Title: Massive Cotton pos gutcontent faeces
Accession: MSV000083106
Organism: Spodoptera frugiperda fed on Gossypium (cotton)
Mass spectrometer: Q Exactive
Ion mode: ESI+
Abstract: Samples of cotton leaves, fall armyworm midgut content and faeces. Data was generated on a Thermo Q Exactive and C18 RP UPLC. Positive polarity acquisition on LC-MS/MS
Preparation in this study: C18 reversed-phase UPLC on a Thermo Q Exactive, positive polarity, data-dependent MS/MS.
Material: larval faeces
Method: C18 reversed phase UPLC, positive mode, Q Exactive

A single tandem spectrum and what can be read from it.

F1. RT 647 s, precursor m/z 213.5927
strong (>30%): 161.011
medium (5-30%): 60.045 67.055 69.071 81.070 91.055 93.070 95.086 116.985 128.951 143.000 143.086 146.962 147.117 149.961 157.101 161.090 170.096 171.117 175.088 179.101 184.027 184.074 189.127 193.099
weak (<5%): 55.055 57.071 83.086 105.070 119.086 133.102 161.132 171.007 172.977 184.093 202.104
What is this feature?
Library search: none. No confident formula.
